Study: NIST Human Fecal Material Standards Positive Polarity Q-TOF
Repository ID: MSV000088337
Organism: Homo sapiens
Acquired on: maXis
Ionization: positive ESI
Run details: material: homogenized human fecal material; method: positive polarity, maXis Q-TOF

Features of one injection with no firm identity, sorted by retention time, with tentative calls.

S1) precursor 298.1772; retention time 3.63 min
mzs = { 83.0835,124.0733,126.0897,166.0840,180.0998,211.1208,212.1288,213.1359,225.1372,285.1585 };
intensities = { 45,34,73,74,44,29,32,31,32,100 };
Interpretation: By mass alone: 83.0835 C6H11+. No formula scored well. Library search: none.

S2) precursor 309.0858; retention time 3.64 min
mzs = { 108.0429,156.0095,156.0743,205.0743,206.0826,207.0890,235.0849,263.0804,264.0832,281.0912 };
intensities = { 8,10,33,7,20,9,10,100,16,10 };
ion = ["C6H6NO+","","","C14H9N2+","C14H10N2+•","C14H11N2+","C15H11N2O+ (loss of C2H2O3)","C16H11N2O2+ (loss of CH2O2)","","C16H13N2O3+ (loss of CO)"]
Interpretation: Likely Flazin, O=C(O)c1cc2c([nH]c3ccccc32)c(-c2ccc(CO)o2)n1 (C17H12N2O4, [M+H]+). Confidence 0.79.
Possible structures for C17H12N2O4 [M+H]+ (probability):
  Flazin, O=C(O)c1cc2c([nH]c3ccccc32)c(-c2ccc(CO)o2)n1 (79%)
  something else (21%)

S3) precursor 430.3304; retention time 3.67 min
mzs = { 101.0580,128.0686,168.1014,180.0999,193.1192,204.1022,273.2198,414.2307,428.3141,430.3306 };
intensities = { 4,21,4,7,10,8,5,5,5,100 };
ion = ["C5H9O2+","C6H10NO2+","","C10H14NO2+","C12H17O2+","","C19H29O+","","","precursor"]
Interpretation: Ion formula probably C27H44NO3+. This scan alone may not settle the call. Confidence 0.89.

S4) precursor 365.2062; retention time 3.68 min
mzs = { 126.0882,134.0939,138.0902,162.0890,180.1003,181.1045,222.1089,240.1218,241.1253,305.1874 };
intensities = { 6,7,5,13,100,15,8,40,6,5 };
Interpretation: Tentative formulas, best first: C19H29N2O5+, score 0.37. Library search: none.

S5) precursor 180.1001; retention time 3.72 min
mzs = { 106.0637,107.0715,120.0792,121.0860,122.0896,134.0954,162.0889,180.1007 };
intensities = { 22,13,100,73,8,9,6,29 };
ion = ["C7H8N+ (loss of C3H6O2)","C7H9N+•","","","","C9H12N+ (loss of CH2O2)","C10H12NO+ (loss of H2O)","precursor"]
Interpretation: Ion C10H14NO2+, likely [M+H]+ of C10H13NO2; structure open. Confidence 0.81.

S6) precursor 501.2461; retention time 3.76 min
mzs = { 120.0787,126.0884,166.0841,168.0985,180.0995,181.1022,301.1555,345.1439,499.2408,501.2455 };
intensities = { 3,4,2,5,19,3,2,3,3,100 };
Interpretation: No formula scored well. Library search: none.

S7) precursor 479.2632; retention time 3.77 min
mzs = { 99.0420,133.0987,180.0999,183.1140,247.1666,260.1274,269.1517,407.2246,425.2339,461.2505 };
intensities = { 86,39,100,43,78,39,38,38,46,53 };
ion = ["C5H7O2+","C10H13+","","C14H15+","C16H23O2+","","C18H21O2+","","","C26H37O7+ (loss of H2O)"]
Interpretation: Ion C26H39O8+, likely [M+H]+ of C26H38O8; structure open. Confidence 0.80.
Possible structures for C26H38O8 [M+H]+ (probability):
  C=C1CC2C(C)(CCC(=O)O)C(C(C)(C)O)CCC2(C)C2C(=O)OC(C)(C(=O)OC)C(=O)C12C (18%)
  C=C1CC2C(C)(CCC(=O)O)C(C(C)(C)O)CCC2(C)C2(C(=O)OC)C(=O)C(C)(O)C(=O)C12C (4%)
  something else (78%)

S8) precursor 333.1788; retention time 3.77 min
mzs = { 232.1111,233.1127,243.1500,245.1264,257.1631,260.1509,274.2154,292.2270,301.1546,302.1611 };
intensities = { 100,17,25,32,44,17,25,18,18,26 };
ion = ["C17H14N+","","","C14H17N2O2+ (loss of C4H8O2)","C16H21N2O+ (loss of C2H4O3)","C15H20N2O2+•","","","","C17H22N2O3+•"]
Interpretation: Ion C18H25N2O4+, likely [M+H]+ of C18H24N2O4; structure open. This scan alone may not settle the call. Confidence 0.84.

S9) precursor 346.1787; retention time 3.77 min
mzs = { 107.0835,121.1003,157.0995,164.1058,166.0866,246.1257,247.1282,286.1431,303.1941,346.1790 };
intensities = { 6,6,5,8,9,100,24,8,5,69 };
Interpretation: By mass alone: 157.0995 C12H13+, 121.1003 C9H13+. Tentative formulas, best first: C15H28N3O4S+, score 0.08. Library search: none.

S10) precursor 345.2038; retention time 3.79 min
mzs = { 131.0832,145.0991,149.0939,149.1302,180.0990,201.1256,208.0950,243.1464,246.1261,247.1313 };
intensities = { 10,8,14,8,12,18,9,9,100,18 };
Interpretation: Ion formula probably C21H29O4+. This scan alone may not settle the call.

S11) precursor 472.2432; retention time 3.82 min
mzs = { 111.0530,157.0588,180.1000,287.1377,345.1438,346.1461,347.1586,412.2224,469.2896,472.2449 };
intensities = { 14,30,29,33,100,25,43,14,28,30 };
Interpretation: Tentative formulas, best first: C25H34N3O6+, score 0.15. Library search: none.

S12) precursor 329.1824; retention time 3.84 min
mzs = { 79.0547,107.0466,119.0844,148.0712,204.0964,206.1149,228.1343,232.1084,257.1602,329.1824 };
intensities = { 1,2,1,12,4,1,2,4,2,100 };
ion = ["","C5H8NaO+","C9H11+","C7H11NNaO+","C10H15NNaO2+","C12H16NO2+","","","","precursor"]
Interpretation: Ion formula probably C17H26N2NaO3+. Confidence 0.52.

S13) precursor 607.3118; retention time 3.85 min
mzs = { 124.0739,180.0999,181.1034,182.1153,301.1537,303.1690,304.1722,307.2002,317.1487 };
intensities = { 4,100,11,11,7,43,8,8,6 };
ion = ["C7H10NO+","C10H14NO2+","","C10H16NO2+","","","","",""]
Interpretation: Ion C33H43N4O7+, likely [M+H]+ of C33H42N4O7; structure open. Confidence 0.88.

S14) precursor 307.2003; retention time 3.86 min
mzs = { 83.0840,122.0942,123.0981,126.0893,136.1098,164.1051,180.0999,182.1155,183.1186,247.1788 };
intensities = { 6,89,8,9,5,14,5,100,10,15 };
ion = ["C6H11+","C8H12N+","","C7H12NO+","C9H14N+","C10H14NO+","C10H14NO2+","C10H16NO2+","","C15H23N2O+ (loss of C2H4O2)"]
Interpretation: Ion formula probably C17H27N2O3+. Confidence 0.51.

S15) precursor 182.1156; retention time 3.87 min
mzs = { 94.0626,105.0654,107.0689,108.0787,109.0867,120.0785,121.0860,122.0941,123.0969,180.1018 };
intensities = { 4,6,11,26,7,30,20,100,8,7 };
ion = ["","","","C7H10N+ (loss of C3H6O2)","","","","C8H12N+ (loss of C2H4O2)","",""]
Interpretation: Ion C10H16NO2+, likely [M+H]+ of C10H15NO2; structure open. Confidence 0.73.

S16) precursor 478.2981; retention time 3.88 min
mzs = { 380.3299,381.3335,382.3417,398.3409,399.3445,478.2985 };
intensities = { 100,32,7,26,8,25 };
ion = ["C27H42N+ (loss of H2O4S)","","C27H44N+ (loss of O4S)","","","precursor"]
Interpretation: Ion formula probably C27H44NO4S+. Confidence 0.63.

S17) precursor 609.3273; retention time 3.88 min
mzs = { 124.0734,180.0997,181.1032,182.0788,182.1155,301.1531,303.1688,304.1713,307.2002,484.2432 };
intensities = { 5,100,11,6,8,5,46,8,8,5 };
ion = ["C7H10NO+","C10H14NO2+","","C9H12NO3+","C10H16NO2+","","","","","C31H34NO4+"]
Interpretation: Ion formula probably C33H45N4O7+. Confidence 0.70.
Possible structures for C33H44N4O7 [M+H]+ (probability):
  CCC1=C(C)C(Cc2[nH]c(Cc3[nH]c(CC4NC(=O)C(C)=C4CCO)c(C)c3CCC(=O)O)c(CCC(=O)O)c2C)NC1=O (19%)
  something else (81%)

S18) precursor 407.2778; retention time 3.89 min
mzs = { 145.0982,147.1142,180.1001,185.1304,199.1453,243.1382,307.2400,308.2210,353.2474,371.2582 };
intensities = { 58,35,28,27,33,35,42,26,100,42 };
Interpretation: Composition C24H39O5+; not identified further.

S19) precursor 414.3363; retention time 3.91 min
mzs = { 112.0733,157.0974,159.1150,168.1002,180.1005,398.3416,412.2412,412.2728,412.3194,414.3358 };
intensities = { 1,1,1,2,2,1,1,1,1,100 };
ion = ["C6H10NO+","","C12H15+","C9H14NO2+","C10H14NO2+","","","","","precursor"]
Interpretation: Ion formula probably C27H44NO2+. Confidence 0.66.
Possible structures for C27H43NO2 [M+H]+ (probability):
  Ebeiedinone, CC1CCC2C(C)C3CCC4C(CC5C4CC(=O)C4CC(O)CCC45C)C3CN2C1 (21%)
  CC(C)CCCC(C)C1CCC2C3CC(=O)C4=CC(=NO)CCC4(C)C3CCC12C (7%)
  Petiline, CC1CCC(C(C)C2CCC3C4CC(=O)C5CC(O)CCC5(C)C4CCC23C)=NC1 (4%)
  something else (68%)

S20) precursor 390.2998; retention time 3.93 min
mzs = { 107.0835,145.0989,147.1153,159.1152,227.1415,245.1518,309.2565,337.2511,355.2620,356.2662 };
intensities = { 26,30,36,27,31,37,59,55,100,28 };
ion = ["C8H11+","C11H13+","C11H15+","C12H15+","","C16H21O2+","C23H33+ (loss of CH7NO3)","C24H33O+ (loss of 2 H2O + NH3)","C24H35O2+ (loss of H2O + NH3)",""]
Interpretation: Ion formula probably C24H40NO3+. Class: Steroids and steroid derivatives. Possibly formed in the source. Confidence 0.80.

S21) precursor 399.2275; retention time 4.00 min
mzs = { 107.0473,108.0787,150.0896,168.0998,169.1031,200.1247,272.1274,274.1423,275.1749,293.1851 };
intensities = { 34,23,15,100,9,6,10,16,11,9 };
ion = ["C7H7O+","C7H10N+","C9H12NO+","C9H14NO2+","","C10H18NO3+","","C16H20NO3+","C21H23+",""]
Interpretation: Ion C23H31N2O4+, likely [M+H]+ of C23H30N2O4; structure open. Confidence 0.83.

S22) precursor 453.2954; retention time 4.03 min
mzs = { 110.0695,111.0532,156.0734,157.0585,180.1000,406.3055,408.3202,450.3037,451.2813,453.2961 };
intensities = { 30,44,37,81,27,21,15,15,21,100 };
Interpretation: Ion formula probably C27H42NaO4+. Another ion of the same compound would help confirm this.

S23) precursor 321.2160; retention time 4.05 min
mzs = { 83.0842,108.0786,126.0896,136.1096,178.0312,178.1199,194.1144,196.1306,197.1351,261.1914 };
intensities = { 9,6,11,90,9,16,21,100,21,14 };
ion = ["C6H11+","C7H10N+","C7H12NO+","C9H14N+","","C11H16NO+","C11H16NO2+","C11H18NO2+","","C16H25N2O+ (loss of C2H4O2)"]
Interpretation: Ion formula probably C18H29N2O3+. Confidence 0.66.

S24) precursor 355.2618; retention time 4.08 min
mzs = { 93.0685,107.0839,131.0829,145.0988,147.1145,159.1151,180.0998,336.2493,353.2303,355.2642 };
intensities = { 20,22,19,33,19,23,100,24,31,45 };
ion = ["C7H9+","C8H11+","C10H11+","C11H13+","C11H15+","C12H15+","","","",""]
Interpretation: Composition C24H35O2+; not identified further. Class: Steroids and steroid derivatives. Confidence 1.00.
Possible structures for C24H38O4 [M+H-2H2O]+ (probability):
  3alpha,12beta-Dihydroxy-5beta-chol-6-en-24-oic Acid, CC(CCC(=O)O)C1CCC2C3C=CC4CC(O)CCC4(C)C3CC(O)C12C (6%)
  CC(CCC(=O)O)C1CCC2C3CC(=O)C4CC(O)CCC4(C)C3CCC12C (5%)
  7alpha,12alpha-Dihydroxy-5beta-chol-2-en-24-oic Acid, CC(CCC(=O)O)C1CCC2C3C(O)CC4CC=CCC4(C)C3CC(O)C12C (4%)
  something else (85%)

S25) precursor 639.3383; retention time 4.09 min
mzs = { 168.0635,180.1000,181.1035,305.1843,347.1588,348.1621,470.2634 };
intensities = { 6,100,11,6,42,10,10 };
ion = ["C8H10NO3+","C10H14NO2+","","C17H25N2O3+","","",""]
Interpretation: Ion C34H47N4O8+, likely [M+H]+ of C34H46N4O8; structure open. Confidence 0.77.

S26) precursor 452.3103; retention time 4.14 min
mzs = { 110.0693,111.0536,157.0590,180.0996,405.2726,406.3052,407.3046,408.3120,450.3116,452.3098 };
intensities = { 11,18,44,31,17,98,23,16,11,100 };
ion = ["C5H8N3+","C5H7N2O+","C6H9N2O3+","C10H14NO2+","C23H37N2O4+ (loss of CH5NO)","C23H40N3O3+ (loss of CH2O2)","","","","precursor"]
Interpretation: Ion C24H42N3O5+, likely [M+H]+ of C24H41N3O5; structure open. This scan alone may not settle the call. Confidence 0.73.
Possible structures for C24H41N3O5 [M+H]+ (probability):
  O=C(O)CCCCCCCCCCCCCCCCC(=O)NC(Cc1cnc[nH]1)C(=O)O (in silico) (13%)
  something else (87%)

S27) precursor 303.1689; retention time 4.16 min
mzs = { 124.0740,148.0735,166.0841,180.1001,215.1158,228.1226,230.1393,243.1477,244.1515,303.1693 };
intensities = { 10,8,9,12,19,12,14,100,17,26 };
ion = ["C7H10NO+","C9H10NO+","C9H12NO2+","C10H14NO2+","C13H15N2O+ (loss of C4H8O2)","C14H16N2O+•","C14H18N2O+•","C15H19N2O+ (loss of C2H4O2)","","precursor"]
Interpretation: Tentatively CCC1=C(C)C(=O)NC1=Cc1[nH]c(C)c(CCC(=O)O)c1C or a related isomer (C17H22N2O3, [M+H]+). Class: Tetrapyrroles and derivatives. Confidence 0.52.
Possible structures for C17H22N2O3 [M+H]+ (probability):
  CCC1=C(C)C(=O)NC1=Cc1[nH]c(C)c(CCC(=O)O)c1C (20%)
  CCC1=C(CC)C(=Cc2[nH]cc(CCC(=O)O)c2C)NC1=O (4%)
  CCC1=C(C)C(=O)NC1=Cc1cc(C)c(CCCC(=O)O)[nH]1 (3%)
  something else (73%)

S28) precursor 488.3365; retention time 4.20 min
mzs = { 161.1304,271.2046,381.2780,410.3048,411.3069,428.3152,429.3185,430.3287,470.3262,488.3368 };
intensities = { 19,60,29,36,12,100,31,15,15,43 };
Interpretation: Ion C29H46NO5+, likely [M+H]+ of C29H45NO5; structure open.

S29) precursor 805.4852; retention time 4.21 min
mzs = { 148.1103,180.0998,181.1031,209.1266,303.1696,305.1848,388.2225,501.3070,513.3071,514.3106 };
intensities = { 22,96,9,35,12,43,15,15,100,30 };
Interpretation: By mass alone: 148.1103 C10H14N+. No formula scored well. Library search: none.

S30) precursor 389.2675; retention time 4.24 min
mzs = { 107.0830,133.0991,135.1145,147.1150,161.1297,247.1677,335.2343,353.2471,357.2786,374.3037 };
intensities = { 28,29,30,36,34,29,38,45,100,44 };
ion = ["","C10H13+","C10H15+","C11H15+","C12H17+","C16H23O2+","C24H31O+ (loss of 3 H2O)","","",""]
Interpretation: Composition C24H37O4+; not identified further. Confidence 1.00.
